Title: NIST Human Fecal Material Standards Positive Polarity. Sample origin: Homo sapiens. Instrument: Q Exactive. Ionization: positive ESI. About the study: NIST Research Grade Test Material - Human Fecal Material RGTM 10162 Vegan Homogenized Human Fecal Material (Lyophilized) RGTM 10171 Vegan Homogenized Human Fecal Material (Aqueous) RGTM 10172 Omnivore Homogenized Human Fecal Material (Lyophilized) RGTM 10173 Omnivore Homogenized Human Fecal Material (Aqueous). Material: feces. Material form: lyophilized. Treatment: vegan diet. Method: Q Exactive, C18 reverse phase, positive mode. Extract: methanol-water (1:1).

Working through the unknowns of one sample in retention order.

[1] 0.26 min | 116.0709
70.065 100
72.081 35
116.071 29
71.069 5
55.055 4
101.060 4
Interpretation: Peaks explained: 72.081 C4H10N+, 70.065 C4H8N+, 55.055 C4H7+. [M+H]+ of C5H9NO2; best candidate, uncertain: Proline, O=C(O)C1CCCN1. (p = 0.66).
Possible structures for C5H9NO2 [M+H]+ (probability): Proline, O=C(O)C1CCCN1 (0.66); 2-imino-3-methylbutanoic acid, CC(C)C(=N)C(=O)O (0.04); 2-(prop-1-enylamino)acetic acid, CC=CNCC(=O)O (0.03); none of these (0.27)

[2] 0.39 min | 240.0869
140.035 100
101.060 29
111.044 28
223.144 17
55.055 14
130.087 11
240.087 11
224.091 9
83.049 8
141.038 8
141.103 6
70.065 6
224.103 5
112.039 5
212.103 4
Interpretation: Assigned ions: 140.035 C6H6NO3+, 111.044 C6H7O2+, 101.060 C5H9O2+, 83.049 C5H7O+, 70.065 C4H8N+, 55.055 C4H7+. C11H14NO5+; most likely C11H13NO5 as [M+H]+. No structure assigned. (p = 0.87)

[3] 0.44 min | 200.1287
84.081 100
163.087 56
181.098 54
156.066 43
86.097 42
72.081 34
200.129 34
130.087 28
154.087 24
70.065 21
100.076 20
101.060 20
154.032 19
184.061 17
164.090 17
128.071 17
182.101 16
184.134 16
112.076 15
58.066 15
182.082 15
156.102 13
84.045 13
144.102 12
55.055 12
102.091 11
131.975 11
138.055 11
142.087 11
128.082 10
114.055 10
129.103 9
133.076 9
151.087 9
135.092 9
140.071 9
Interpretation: Fragments: 156.066 C7H10NO3+, 86.097 C5H12N+, 84.081 C5H10N+. Best ion formula, uncertain: C10H18NO3+. (p = 0.76)

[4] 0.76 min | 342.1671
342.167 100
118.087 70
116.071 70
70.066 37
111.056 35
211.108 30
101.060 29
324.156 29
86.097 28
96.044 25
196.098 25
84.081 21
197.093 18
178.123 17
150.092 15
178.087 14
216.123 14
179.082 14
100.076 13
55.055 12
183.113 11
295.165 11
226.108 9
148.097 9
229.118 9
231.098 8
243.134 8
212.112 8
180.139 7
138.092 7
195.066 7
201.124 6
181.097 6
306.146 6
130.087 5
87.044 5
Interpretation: Fragment formulas: 118.087 C5H12NO2+, 116.071 C5H10NO2+, 70.066 C4H8N+. Best ion formula, uncertain: C15H24N3O6+. (p = 0.61)

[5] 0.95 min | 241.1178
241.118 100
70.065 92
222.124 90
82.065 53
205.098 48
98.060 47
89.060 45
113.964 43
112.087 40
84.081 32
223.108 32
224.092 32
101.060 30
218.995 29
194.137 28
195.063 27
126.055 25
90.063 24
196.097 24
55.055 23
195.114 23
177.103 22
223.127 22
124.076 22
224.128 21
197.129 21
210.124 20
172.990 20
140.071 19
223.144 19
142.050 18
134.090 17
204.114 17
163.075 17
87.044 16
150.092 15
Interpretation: Mass differences fit NH3 to 224.092, H2O to 223.108, 2 H2O to 205.098, CH3NO to 196.097. By mass alone: 98.060 C5H8NO+, 82.065 C5H8N+, 70.065 C4H8N+. Possible markers: 70.065 (proline immonium).

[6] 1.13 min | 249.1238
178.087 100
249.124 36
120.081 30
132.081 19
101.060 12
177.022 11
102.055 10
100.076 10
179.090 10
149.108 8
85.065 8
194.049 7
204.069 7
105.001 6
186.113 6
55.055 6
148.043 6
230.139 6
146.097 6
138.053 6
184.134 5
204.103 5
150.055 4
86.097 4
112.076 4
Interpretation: Assigned ions: 178.087 C10H12NO2+, 132.081 C9H10N+, 120.081 C8H10N+, 102.055 C4H8NO2+, 101.060 C5H9O2+, 100.076 C5H10NO+. C13H17N2O3+; most likely C13H16N2O3 as [M+H]+. No structure assigned. (p = 0.82)

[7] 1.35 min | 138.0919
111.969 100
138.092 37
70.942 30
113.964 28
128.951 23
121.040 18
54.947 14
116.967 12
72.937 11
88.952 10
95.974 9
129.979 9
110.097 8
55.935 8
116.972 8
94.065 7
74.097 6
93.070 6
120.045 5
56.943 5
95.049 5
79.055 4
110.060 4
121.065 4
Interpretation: Best ion formula, uncertain: C8H12NO+. Another ion of the same compound would help confirm this. Much of the strong signal is not assigned to this ion.

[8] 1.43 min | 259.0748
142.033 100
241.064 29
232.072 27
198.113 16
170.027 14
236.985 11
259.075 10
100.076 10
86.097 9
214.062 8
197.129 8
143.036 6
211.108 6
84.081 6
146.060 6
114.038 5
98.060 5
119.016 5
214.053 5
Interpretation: Tentative formulas, best first: C10H15N2O4S+ 0.89. The first would be C10H14N2O4S as [M+H]+. If C10H15N2O4S+: assigned ions: 241.064 C10H13N2O3S+, 142.033 C6H8NOS+. Mass differences fit H2O to 241.064.

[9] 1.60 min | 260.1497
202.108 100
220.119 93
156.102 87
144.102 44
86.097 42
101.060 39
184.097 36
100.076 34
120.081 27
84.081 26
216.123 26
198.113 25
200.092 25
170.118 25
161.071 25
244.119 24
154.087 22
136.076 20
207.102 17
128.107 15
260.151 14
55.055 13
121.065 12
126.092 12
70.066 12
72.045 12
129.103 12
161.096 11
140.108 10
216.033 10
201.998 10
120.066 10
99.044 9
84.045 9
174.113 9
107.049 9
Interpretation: Main product ions: 220.119 C9H18NO5+, 202.108 C9H16NO4+. C12H22NO5+; most likely C12H21NO5 as [M+H]+. No structure assigned. (p = 0.74)

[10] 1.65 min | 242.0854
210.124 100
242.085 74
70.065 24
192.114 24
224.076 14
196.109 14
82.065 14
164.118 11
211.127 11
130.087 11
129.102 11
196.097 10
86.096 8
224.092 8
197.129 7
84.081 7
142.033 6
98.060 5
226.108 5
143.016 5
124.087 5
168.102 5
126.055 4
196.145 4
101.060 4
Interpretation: Mass differences fit H2O to 224.076. By mass alone: 130.087 C6H12NO2+, 82.065 C5H8N+, 70.065 C4H8N+. Possible markers: 70.065 (proline immonium).

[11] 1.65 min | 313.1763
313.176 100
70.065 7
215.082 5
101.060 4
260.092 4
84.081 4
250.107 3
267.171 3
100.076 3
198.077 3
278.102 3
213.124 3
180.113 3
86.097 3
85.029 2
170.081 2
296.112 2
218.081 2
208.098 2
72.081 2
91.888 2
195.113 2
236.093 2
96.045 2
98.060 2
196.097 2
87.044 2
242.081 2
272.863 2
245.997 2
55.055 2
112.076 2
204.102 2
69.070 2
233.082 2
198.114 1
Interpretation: Best ion formula, uncertain: C15H25N2O5+. Another ion of the same compound would help confirm this. (p = 0.76)

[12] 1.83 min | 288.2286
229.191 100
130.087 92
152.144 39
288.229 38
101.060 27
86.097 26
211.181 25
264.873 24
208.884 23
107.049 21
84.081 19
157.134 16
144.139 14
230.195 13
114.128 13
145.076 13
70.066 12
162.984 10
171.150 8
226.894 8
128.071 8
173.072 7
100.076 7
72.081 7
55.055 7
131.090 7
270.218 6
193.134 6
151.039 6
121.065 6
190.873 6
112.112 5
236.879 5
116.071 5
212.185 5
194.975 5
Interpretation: Tentative formulas, best first: C14H30N3O3+ 0.90. The first would be C14H29N3O3 as [M+H]+. If C14H30N3O3+: peaks explained: 229.191 C12H25N2O2+, 130.087 C6H12NO2+.

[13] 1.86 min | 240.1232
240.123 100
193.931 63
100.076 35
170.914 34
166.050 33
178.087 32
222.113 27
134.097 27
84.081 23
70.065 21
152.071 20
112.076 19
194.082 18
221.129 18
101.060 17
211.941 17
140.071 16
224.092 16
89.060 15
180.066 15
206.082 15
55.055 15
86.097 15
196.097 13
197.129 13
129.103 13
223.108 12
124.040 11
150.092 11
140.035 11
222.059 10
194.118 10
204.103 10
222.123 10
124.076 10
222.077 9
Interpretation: Main product ions: 178.087 C10H12NO2+, 166.050 C8H8NO3+, 100.076 C5H10NO+. Best ion formula, uncertain: C12H18NO4+. (p = 0.81)

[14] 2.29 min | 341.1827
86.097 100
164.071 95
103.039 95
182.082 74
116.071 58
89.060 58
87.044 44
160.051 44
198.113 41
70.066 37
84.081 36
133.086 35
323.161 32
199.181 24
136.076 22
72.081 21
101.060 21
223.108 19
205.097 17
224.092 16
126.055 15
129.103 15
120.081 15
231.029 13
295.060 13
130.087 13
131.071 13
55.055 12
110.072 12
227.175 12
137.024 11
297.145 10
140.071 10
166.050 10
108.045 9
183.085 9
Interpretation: Tentative formulas, best first: C15H25N4O5+ 0.27. By mass alone: 116.071 C5H10NO2+, 103.039 C4H7O3+, 86.097 C5H12N+. Possible markers: 86.097 (leucine or isoleucine immonium).

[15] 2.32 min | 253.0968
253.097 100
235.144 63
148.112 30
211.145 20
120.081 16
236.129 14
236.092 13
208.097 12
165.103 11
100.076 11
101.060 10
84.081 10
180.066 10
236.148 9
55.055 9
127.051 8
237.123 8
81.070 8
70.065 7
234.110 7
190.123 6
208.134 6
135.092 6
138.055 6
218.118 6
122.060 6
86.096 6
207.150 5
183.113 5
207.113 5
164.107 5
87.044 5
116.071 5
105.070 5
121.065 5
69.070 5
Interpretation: By mass alone: 165.103 C9H13N2O+, 120.081 C8H10N+, 100.076 C5H10NO+. Possible markers: 120.081 (phenylalanine immonium).

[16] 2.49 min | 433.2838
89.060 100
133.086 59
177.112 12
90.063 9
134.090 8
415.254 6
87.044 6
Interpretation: [M+NH4]+ of C18H38O10; best candidate, uncertain: Nonaethylene glycol, OCCOCCOCCOCCOCCOCCOCCOCCOCCO. What was isolated is the M+1 isotope of that ion. (p = 0.61)
